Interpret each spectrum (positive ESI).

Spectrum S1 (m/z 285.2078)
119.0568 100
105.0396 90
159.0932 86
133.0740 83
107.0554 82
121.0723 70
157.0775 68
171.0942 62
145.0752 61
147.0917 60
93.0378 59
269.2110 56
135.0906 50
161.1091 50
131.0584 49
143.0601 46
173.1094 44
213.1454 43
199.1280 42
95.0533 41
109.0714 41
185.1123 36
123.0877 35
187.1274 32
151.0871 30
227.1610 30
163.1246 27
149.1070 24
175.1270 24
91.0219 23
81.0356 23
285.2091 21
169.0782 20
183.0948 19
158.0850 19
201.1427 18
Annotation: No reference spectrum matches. No confident formula. Small ions: 149.1070 C9H13N2+, 147.0917 C9H11N2+, 143.0601 C9H7N2+. tR 384 s.

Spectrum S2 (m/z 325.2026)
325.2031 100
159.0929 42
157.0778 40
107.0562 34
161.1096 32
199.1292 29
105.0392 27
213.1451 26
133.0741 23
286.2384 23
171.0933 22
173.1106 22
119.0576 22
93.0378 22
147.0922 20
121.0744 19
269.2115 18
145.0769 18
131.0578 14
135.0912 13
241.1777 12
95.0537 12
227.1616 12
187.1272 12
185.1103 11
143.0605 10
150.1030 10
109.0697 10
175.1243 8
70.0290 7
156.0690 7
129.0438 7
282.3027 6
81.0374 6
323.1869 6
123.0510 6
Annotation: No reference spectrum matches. No confident formula. Small ions: 150.1030 C8H12N3+, 147.0922 C9H11N2+, 143.0605 C9H7N2+, 135.0912 C8H11N2+, 70.0290 C3H4NO+. tR 385 s.

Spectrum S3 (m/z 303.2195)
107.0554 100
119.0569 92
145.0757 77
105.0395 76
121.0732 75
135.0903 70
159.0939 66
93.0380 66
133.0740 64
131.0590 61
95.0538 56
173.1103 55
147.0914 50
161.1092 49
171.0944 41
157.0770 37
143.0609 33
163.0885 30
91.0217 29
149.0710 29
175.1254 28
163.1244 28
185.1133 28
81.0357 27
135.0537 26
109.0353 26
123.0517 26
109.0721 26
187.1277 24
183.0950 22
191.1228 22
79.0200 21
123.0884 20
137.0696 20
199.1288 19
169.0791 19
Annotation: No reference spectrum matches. No confident formula. Small ions: 147.0914 C9H11N2+, 145.0757 C9H9N2+, 143.0609 C9H7N2+. tR 390 s.

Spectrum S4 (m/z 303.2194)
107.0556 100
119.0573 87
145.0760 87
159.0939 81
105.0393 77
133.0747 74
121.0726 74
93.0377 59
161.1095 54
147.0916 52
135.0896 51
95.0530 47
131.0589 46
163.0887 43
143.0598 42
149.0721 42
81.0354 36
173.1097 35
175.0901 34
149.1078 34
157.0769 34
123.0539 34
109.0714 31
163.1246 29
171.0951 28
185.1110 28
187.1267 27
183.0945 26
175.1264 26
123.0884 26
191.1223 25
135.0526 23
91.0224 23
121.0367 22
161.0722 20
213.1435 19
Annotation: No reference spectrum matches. No confident formula. Small ions: 149.1078 C9H13N2+, 147.0916 C9H11N2+, 145.0760 C9H9N2+. tR 392 s.

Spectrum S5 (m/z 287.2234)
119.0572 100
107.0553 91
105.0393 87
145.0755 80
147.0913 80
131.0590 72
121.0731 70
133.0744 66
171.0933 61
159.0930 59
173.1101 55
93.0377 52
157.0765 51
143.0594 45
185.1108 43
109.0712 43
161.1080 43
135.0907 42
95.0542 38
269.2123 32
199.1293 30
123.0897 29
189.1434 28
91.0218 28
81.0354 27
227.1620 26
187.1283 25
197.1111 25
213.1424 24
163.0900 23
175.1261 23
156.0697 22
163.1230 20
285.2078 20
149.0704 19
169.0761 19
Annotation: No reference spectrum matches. No confident formula. Mass differences fit H2O to 269.2123. Small ions: 163.1230 C10H15N2+, 147.0913 C9H11N2+, 145.0755 C9H9N2+. tR 394 s.

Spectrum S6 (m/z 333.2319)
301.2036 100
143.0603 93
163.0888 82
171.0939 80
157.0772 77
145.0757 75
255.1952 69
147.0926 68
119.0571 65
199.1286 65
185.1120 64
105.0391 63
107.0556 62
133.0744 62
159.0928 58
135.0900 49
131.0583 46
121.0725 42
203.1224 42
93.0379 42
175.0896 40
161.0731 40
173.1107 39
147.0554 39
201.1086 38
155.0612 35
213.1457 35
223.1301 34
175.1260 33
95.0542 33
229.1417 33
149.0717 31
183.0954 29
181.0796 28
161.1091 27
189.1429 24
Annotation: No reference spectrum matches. No confident formula. Small ions: 145.0757 C9H9N2+, 143.0603 C9H7N2+. tR 397 s.

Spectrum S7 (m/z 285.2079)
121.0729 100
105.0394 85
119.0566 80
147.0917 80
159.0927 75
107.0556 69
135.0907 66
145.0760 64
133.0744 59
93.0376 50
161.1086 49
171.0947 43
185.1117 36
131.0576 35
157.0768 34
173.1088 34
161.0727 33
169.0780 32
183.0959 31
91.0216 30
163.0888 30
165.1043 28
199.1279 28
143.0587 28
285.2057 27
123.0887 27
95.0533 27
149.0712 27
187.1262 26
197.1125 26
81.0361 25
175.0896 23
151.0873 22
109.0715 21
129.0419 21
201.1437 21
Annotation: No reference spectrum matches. No confident formula. Small ions: 147.0917 C9H11N2+, 145.0760 C9H9N2+. tR 397 s.

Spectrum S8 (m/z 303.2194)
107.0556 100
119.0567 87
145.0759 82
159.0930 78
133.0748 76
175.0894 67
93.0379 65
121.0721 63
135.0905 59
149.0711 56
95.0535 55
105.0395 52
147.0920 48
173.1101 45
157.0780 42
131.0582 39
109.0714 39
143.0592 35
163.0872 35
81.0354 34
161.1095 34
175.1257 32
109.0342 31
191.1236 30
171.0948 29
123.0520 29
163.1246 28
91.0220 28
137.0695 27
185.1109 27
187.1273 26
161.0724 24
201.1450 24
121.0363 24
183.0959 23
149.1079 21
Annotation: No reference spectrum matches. No confident formula. Small ions: 147.0920 C9H11N2+, 145.0759 C9H9N2+. tR 399 s.

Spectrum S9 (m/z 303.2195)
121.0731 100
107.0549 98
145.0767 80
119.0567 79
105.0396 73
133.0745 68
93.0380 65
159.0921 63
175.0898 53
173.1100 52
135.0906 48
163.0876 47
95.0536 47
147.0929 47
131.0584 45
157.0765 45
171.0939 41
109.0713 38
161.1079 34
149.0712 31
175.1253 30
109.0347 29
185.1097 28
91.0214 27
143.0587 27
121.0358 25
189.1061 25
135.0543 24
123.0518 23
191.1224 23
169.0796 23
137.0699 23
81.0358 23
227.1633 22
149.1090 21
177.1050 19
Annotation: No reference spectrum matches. No confident formula. Small ions: 159.0921 C10H11N2+, 157.0765 C10H9N2+. Often a marker: 159.0921 (tryptophan immonium); isomers are possible. tR 400 s.

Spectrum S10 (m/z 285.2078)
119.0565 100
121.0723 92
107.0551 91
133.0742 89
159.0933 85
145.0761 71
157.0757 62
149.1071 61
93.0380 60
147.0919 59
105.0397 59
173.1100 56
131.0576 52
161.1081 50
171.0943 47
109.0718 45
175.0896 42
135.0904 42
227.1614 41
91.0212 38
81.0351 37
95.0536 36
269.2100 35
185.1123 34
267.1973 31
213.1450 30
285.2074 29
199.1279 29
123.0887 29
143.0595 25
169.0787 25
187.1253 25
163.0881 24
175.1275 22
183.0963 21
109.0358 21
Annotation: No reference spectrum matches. No confident formula. Mass differences fit H2O to 267.1973. Small ions: 157.0757 C10H9N2+, 149.1071 C9H13N2+, 147.0919 C9H11N2+, 145.0761 C9H9N2+. tR 400 s.

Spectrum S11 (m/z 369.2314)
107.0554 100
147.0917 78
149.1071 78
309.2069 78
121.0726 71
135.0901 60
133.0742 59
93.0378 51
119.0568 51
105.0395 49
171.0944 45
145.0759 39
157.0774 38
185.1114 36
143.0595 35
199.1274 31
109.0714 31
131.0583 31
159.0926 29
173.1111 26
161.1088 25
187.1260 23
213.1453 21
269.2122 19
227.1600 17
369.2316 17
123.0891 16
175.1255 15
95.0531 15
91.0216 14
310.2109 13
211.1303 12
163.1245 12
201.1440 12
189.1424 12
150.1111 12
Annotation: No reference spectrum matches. No confident formula. Small ions: 149.1071 C9H13N2+, 147.0917 C9H11N2+, 145.0759 C9H9N2+. tR 401 s.

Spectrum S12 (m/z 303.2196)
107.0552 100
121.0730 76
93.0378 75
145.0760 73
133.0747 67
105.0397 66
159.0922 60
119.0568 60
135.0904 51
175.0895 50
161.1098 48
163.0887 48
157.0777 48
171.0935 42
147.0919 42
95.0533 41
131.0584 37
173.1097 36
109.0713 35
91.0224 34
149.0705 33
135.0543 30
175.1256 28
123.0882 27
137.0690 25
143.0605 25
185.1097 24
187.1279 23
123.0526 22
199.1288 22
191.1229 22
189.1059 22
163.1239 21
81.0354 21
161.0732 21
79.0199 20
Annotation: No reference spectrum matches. No confident formula. Small ions: 147.0919 C9H11N2+, 145.0760 C9H9N2+, 143.0605 C9H7N2+. tR 402 s.

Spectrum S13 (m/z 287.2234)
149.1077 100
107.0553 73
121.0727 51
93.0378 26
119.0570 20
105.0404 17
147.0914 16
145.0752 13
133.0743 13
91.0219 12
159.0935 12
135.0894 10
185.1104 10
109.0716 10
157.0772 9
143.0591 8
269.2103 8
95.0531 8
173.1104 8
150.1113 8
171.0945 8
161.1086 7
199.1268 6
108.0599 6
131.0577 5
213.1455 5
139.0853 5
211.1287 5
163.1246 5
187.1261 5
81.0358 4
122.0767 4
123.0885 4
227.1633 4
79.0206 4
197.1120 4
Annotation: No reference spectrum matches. No confident formula. Small ions: 149.1077 C9H13N2+, 147.0914 C9H11N2+. tR 402 s.

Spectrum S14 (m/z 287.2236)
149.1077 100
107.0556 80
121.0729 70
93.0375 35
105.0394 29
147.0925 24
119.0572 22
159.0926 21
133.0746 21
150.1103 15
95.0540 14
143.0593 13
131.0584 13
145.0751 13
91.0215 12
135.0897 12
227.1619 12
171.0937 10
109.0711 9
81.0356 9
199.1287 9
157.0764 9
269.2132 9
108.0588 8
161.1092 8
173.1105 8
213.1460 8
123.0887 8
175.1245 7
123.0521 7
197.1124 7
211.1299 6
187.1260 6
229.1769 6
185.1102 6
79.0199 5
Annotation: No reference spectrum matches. No confident formula. Small ions: 157.0764 C10H9N2+, 149.1077 C9H13N2+. tR 403 s.

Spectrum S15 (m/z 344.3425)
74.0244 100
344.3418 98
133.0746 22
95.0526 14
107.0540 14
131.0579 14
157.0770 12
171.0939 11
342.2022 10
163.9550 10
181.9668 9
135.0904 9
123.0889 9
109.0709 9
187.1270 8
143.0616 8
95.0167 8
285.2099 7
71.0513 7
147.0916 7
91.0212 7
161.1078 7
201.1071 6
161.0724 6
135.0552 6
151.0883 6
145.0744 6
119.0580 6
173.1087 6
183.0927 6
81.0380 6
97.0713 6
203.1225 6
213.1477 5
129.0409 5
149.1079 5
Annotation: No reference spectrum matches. No confident formula. tR 406 s.

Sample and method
Organism: Lobophytum sp.
Instrument: maXis
Study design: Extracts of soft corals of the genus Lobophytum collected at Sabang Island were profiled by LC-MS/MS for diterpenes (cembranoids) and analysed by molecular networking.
Sample metadata: material: soft coral extract
Study: Soft Coral Lobophytum in Sabang Island 2020
Tags: Soft Coral, Diterpene, Cembranoids
